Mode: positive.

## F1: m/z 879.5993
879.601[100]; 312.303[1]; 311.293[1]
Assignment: Ion formula probably C44H88NaO15+. Another ion of the same compound would help confirm this. Estimated probability 0.72. RT = 544 s

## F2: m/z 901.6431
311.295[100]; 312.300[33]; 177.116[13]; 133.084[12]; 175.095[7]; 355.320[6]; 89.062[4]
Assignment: Fragments: 355.320 C22H43O3+, 311.295 C20H39O2+, 175.095 C8H15O4+, 133.084 C6H13O3+. Ion formula probably C46H93O16+. Estimated probability 0.62. RT = 544 s.
Candidates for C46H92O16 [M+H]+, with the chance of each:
- CCCCCCCCCCCCCCCCCC(=O)OCCOCCOCCOCCOCCOCCOCCOCCOCCOCCOCCOCCOCCOCCO (0.49)
- none of these (0.51)

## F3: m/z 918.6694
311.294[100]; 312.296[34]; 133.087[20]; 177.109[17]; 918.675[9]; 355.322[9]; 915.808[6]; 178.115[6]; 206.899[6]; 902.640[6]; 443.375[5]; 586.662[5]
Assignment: Main product ions: 355.322 C22H43O3+, 311.294 C20H39O2+, 133.087 C6H13O3+. Tentatively CCCCCCCCCCCCCCCCCC(=O)OCCOCCOCCOCCOCCOCCOCCOCCOCCOCCOCCOCCOCCOCCO or a related isomer (C46H92O16, [M+NH4]+). Estimated probability 0.54. RT = 544 s.
Candidates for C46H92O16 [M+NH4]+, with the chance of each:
- CCCCCCCCCCCCCCCCCC(=O)OCCOCCOCCOCCOCCOCCOCCOCCOCCOCCOCCOCCOCCOCCO (0.54)
- none of these (0.46)

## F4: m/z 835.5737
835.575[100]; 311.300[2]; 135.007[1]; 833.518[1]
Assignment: Ion formula C42H84NaO14+; adduct and structure open. Another ion of the same compound would help confirm this. RT = 545 s

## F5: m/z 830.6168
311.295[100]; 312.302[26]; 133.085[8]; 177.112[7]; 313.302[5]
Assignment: Peaks explained: 311.295 C20H39O2+, 177.112 C8H17O4+, 133.085 C6H13O3+. [M+NH4]+ of C42H84O14; probably CCCCCCCCCCCCCCCCCC(=O)OCCOCCOCCOCCOCCOCCOCCOCCOCCOCCOCCOCCO or a near isomer. Estimated probability 0.71. RT = 547 s.
Candidates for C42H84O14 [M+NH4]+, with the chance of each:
- CCCCCCCCCCCCCCCCCC(=O)OCCOCCOCCOCCOCCOCCOCCOCCOCCOCCOCCOCCO (0.71)
- none of these (0.29)

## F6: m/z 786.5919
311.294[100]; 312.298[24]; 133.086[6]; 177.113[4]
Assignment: Assigned ions: 311.294 C20H39O2+, 177.113 C8H17O4+, 133.086 C6H13O3+. Tentatively CCCCCCCCCCCCCCCCCC(=O)OCCOCCOCCOCCOCCOCCOCCOCCOCCOCCOCCO or a related isomer (C40H80O13, [M+NH4]+). Class: Fatty Acyls. Estimated probability 0.67. RT = 549 s.
Candidates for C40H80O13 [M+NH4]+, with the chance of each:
- CCCCCCCCCCCCCCCCCC(=O)OCCOCCOCCOCCOCCOCCOCCOCCOCCOCCOCCO (0.67)
- none of these (0.33)

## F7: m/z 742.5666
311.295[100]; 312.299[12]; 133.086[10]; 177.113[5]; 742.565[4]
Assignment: Fragment formulas: 311.295 C20H39O2+, 133.086 C6H13O3+. Tentatively CCCCCCCCCCCCCCCCCC(=O)OCCOCCOCCOCCOCCOCCOCCOCCOCCOCCO or a related isomer (C38H76O12, [M+NH4]+). Estimated probability 0.69. RT = 551 s.
Candidates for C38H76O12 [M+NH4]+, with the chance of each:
- CCCCCCCCCCCCCCCCCC(=O)OCCOCCOCCOCCOCCOCCOCCOCCOCCOCCO (0.69)
- none of these (0.31)

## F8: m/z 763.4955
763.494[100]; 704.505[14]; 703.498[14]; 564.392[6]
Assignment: Ion formula probably C38H76KO12+. Another ion of the same compound would help confirm this. RT = 553 s

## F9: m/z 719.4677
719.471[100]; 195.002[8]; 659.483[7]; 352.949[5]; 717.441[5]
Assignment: Ion formula probably C36H72KO11+. Another ion of the same compound would help confirm this. RT = 554 s

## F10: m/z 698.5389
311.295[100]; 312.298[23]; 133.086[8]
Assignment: Peaks explained: 311.295 C20H39O2+, 133.086 C6H13O3+. Tentatively CCCCCCCCCCCCCCCCCC(=O)OCCOCCOCCOCCOCCOCCOCCOCCOCCO or a related isomer (C36H72O11, [M+NH4]+). Estimated probability 0.70. RT = 555 s.
Candidates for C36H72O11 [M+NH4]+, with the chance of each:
- CCCCCCCCCCCCCCCCCC(=O)OCCOCCOCCOCCOCCOCCOCCOCCOCCO (0.70)
- none of these (0.30)

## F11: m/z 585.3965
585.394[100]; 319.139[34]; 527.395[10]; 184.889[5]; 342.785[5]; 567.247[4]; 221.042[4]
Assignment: Tentatively CCCCCCCCCCCCCCCCCC(=O)OCCOCCOCCOCCOCCOCC(=O)O or a related isomer (C30H58O9, [M+Na]+). A better scan would help confirm this. Estimated probability 0.68. RT = 556 s.
Candidates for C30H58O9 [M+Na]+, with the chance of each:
- CCCCCCCCCCCCCCCCCC(=O)OCCOCCOCCOCCOCCOCC(=O)O (0.68)
- none of these (0.32)

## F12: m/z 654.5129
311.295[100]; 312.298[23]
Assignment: [M+NH4]+ of C34H68O10; probably CCCCCCCCCCCCCCCCCC(=O)OCCOCCOCCOCCOCCOCCOCCOCCO or a near isomer. Estimated probability 0.73. RT = 557 s.
Candidates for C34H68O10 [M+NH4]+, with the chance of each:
- CCCCCCCCCCCCCCCCCC(=O)OCCOCCOCCOCCOCCOCCOCCOCCO (0.73)
- none of these (0.27)

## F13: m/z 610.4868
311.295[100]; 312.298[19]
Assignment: Tentatively CCCCCCCCCCCCCCCCCC(=O)OCCOCCOCCOCCOCCOCCOCCO or a related isomer (C32H64O9, [M+NH4]+). Estimated probability 0.57. RT = 559 s.
Candidates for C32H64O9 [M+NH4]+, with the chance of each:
- CCCCCCCCCCCCCCCCCC(=O)OCCOCCOCCOCCOCCOCCOCCO (0.57)
- none of these (0.43)

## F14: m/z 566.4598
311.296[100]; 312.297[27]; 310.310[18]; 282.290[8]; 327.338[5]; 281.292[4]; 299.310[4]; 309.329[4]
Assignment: Fragment formulas: 311.296 C20H39O2+, 310.310 C20H40NO+. Tentatively CCCCCCCCCCCCCCCCCC(=O)OCCOCCOCCOCCOCCOCCO or a related isomer (C30H60O8, [M+NH4]+). Estimated probability 0.70. RT = 564 s.
Candidates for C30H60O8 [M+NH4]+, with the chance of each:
- CCCCCCCCCCCCCCCCCC(=O)OCCOCCOCCOCCOCCOCCO (0.70)
- none of these (0.30)

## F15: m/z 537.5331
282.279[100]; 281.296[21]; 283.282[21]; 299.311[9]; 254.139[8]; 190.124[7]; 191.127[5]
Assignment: Assigned ions: 282.279 C18H36NO+, 281.296 C18H37N2+. Tentatively N-[2-(hexadecanoylamino)ethyl]hexadecanamide, CCCCCCCCCCCCCCCC(=O)NCCNC(=O)CCCCCCCCCCCCCCC or a related isomer (C34H68N2O2, [M+H]+). Estimated probability 0.65. RT = 571 s.
Candidates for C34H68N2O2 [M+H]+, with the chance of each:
- N-[2-(hexadecanoylamino)ethyl]hexadecanamide, CCCCCCCCCCCCCCCC(=O)NCCNC(=O)CCCCCCCCCCCCCCC (0.65)
- none of these (0.35)

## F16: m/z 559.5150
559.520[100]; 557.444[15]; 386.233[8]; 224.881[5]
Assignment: Ion formula C34H68N2NaO2+; adduct and structure open. Another ion of the same compound would help confirm this. RT = 580 s

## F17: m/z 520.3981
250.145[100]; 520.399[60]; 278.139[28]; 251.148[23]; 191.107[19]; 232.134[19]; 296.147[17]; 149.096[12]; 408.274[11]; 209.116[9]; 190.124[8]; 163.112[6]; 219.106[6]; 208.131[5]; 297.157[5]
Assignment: Tentative formulas, best first: C31H54NO5+ 0.50. RT = 600 s

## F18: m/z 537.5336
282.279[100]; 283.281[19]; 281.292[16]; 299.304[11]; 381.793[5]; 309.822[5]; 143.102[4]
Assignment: Tentatively N-[2-(hexadecanoylamino)ethyl]hexadecanamide, CCCCCCCCCCCCCCCC(=O)NCCNC(=O)CCCCCCCCCCCCCCC or a related isomer (C34H68N2O2, [M+H]+). A better scan would help confirm this. Estimated probability 0.56. RT = 614 s.
Candidates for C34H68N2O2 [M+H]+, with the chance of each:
- N-[2-(hexadecanoylamino)ethyl]hexadecanamide, CCCCCCCCCCCCCCCC(=O)NCCNC(=O)CCCCCCCCCCCCCCC (0.56)
- 2-hexyl-N-[2-(2-hexyldecanoylamino)ethyl]decanamide, CCCCCCCCC(CCCCCC)C(=O)NCCNC(=O)C(CCCCCC)CCCCCCCC (0.03)
- none of these (0.41)

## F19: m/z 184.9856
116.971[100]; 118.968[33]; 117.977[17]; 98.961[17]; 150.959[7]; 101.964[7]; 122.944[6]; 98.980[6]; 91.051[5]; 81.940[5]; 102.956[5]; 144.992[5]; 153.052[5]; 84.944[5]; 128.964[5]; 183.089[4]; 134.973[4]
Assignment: Likely inorganic or metal-containing ion. Estimated probability 0.80. RT = 669 s

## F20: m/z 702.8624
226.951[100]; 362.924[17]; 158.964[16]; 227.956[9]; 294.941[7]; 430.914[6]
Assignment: Likely salt cluster ion: C7H14O21P2Na9+. Estimated probability 0.82. RT = 792 s

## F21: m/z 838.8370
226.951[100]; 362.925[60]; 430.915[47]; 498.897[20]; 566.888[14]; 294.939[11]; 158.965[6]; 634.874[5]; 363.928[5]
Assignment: Likely salt cluster ion: C12H8O20F6Na11+. Estimated probability 0.89. RT = 792 s

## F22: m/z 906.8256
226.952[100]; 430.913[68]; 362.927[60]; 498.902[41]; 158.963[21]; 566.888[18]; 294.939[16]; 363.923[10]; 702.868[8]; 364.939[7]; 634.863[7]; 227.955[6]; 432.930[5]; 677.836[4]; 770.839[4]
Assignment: Likely salt cluster ion: C13H13O26Na14+. Estimated probability 0.90. RT = 792 s

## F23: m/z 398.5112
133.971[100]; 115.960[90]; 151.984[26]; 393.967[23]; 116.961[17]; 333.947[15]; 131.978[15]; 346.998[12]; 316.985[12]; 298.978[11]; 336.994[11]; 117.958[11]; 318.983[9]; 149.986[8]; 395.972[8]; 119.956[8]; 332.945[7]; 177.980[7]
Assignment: Likely inorganic or metal-containing ion. A better scan would help confirm this. Estimated probability 0.53. RT = 819 s

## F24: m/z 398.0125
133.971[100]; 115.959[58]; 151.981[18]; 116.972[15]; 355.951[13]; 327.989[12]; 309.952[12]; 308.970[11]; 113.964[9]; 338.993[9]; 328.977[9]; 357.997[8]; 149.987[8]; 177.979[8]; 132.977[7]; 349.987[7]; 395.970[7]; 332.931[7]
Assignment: Likely inorganic or metal-containing ion. A better scan would help confirm this. Estimated probability 0.75. RT = 827 s

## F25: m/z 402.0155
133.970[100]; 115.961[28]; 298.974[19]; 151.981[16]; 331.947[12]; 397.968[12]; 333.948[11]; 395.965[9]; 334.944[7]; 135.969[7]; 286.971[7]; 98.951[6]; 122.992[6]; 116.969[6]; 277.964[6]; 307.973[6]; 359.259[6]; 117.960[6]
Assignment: Tentative formulas, best first: C9H17NNaO11S2+ 0.12. RT = 829 s

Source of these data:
Mass spectrometer: maXis
Time: 0 h
Setting: bioreactor
Project: Bile Acid Bioreactor Samples
